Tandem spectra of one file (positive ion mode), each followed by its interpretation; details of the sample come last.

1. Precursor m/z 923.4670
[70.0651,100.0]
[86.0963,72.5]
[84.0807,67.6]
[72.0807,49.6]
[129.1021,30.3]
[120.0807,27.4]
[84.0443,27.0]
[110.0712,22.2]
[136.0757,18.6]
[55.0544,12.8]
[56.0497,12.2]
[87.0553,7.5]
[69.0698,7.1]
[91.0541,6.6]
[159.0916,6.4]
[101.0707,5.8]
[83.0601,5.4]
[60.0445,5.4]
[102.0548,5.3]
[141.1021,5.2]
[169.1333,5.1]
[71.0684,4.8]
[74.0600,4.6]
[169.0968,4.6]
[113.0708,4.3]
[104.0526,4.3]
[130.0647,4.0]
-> Fragments with one fitting formula: 169.1333 C9H17N2O+, 159.0916 C10H11N2+, 141.1021 C7H13N2O+, 136.0757 C8H10NO+, 129.1021 C6H13N2O+, 120.0807 C8H10N+, 110.0712 C5H8N3+, 102.0548 C4H8NO2+, 101.0707 C4H9N2O+, 91.0541 C7H7+, 87.0553 C3H7N2O+, 86.0963 C5H12N+, 84.0807 C5H10N+, 84.0443 C4H6NO+, 83.0601 C4H7N2+, 72.0807 C4H10N+, 70.0651 C4H8N+, 69.0698 C5H9+, 60.0445 C2H6NO+, 56.0497 C3H6N+, 55.0544 C4H7+. Often a marker: 136.0757 (tyrosine immonium), 120.0807 (phenylalanine immonium), 110.0712 (histidine immonium); isomers are possible. It comes off at 295 s.

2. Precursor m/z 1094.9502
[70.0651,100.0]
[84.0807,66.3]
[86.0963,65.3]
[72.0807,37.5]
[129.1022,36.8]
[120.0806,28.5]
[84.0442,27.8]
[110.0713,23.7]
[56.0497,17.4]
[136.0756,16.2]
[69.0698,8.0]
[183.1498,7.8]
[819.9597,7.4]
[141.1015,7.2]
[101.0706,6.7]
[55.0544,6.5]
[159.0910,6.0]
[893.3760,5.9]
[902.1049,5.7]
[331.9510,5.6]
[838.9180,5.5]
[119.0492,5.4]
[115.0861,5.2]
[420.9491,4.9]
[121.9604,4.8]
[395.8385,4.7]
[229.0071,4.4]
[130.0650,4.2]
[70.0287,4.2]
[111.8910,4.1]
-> Fragments with one fitting formula: 159.0910 C10H11N2+, 136.0756 C8H10NO+, 129.1022 C6H13N2O+, 120.0806 C8H10N+, 115.0861 C5H11N2O+, 110.0713 C5H8N3+, 101.0706 C4H9N2O+, 86.0963 C5H12N+, 84.0807 C5H10N+, 84.0442 C4H6NO+, 72.0807 C4H10N+, 70.0651 C4H8N+, 69.0698 C5H9+, 56.0497 C3H6N+, 55.0544 C4H7+. Often a marker: 136.0756 (tyrosine immonium), 120.0806 (phenylalanine immonium), 110.0713 (histidine immonium); isomers are possible. It comes off at 295 s.

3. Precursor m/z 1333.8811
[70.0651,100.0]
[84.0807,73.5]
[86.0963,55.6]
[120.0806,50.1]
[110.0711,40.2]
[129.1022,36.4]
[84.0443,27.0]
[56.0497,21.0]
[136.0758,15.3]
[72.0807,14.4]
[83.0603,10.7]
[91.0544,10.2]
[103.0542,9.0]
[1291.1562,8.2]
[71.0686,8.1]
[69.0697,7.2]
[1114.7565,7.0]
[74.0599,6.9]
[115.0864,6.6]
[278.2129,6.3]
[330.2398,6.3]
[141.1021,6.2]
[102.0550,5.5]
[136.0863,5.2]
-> Fragments with one fitting formula: 141.1021 C7H13N2O+, 136.0863 C7H10N3+, 136.0758 C8H10NO+, 129.1022 C6H13N2O+, 120.0806 C8H10N+, 115.0864 C5H11N2O+, 110.0711 C5H8N3+, 103.0542 C8H7+, 102.0550 C4H8NO2+, 91.0544 C7H7+, 86.0963 C5H12N+, 84.0807 C5H10N+, 84.0443 C4H6NO+, 83.0603 C4H7N2+, 74.0599 C3H8NO+, 72.0807 C4H10N+, 70.0651 C4H8N+, 69.0697 C5H9+, 56.0497 C3H6N+. Often a marker: 136.0758 (tyrosine immonium), 120.0806 (phenylalanine immonium), 110.0711 (histidine immonium); isomers are possible. It comes off at 295 s.

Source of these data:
Organism: Mus musculus
Acquired on: Q Exactive
Extract: 70% methanol
Material: cecum
Project: BAAT knockout mouse metabolome
